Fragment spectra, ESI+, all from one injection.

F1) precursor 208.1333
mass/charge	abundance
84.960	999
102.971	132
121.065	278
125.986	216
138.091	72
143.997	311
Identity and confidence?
The ion is C12H18NO2+. This scan alone may not settle the call. Some main peaks are unassigned, so the spectrum may be mixed. It comes off at 3.9 min.

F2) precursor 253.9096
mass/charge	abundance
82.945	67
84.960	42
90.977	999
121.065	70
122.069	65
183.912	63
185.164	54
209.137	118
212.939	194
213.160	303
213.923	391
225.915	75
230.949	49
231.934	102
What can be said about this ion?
Likely inorganic or metal-containing ion. It comes off at 3.9 min.

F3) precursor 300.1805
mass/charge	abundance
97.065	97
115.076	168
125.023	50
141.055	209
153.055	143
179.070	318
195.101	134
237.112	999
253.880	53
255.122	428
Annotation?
Ion formula probably C15H26NO5+. It comes off at 3.7 min.
Peaks:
- 97.065: C6H9O+
- 115.076: C6H11O2+
- 125.023: C6H5O3+
- 141.055: C7H9O3+
- 153.055: C8H9O3+
- 195.101: C11H15O3+
- 237.112: C13H17O4+
- 255.122: C13H19O5+

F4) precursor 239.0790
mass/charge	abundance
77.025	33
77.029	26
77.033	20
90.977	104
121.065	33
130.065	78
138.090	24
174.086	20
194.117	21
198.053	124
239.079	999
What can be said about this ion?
The ion is C12H12N2NaO2+. This ion alone may not settle the call. It comes off at 3.7 min.

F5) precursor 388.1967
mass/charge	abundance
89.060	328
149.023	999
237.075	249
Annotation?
Ion C18H30NO8+, likely [M+NH4]+ of C18H26O8; structure open. It comes off at 3.9 min.
Peaks:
- 89.060: C4H9O2+
- 149.023: C8H5O3+

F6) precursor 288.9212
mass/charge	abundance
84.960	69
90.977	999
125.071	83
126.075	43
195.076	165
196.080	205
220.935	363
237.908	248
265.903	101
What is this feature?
Likely inorganic or metal-containing ion. It comes off at 3.7 min.

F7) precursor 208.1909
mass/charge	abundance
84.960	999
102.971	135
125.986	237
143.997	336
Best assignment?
Ion formula probably C10H26NO3+. This spectrum alone may not be enough to confirm it. Some main peaks are unassigned, so the spectrum may be mixed. It comes off at 3.8 min.

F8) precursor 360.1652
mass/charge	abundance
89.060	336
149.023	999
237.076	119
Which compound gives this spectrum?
[M+NH4]+ of C16H22O8; a weak lead is bis[2-(2-hydroxyethoxy)ethyl] benzene-1,2-dicarboxylate, O=C(OCCOCCO)c1ccccc1C(=O)OCCOCCO or something close to it. It comes off at 3.8 min.
Ranked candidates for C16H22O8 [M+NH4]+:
- 0.30 bis[2-(2-hydroxyethoxy)ethyl] benzene-1,2-dicarboxylate, O=C(OCCOCCO)c1ccccc1C(=O)OCCOCCO
- 0.70 other
Peaks:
- 89.060: C4H9O2+
- 149.023: C8H5O3+

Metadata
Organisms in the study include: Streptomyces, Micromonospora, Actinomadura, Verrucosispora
Mass spectrometer: Q Exactive
Study design: Marine actinomycete strains isolated from sediments were cultured under identical conditions and their ethyl acetate crude extracts profiled by untargeted LC-MS/MS. The study compares metabolite profiles across strains and genera to assess the influence of taxonomy.
Run details: material: bacterial culture crude extract; extract: ethyl acetate; strain: PTE-050; time: 7 days; medium: medium A1; method: Q Exactive, C18, positive mode
Project: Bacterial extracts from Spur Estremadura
Tags: Spur Estremadura, Bacteria, Marine bacteria
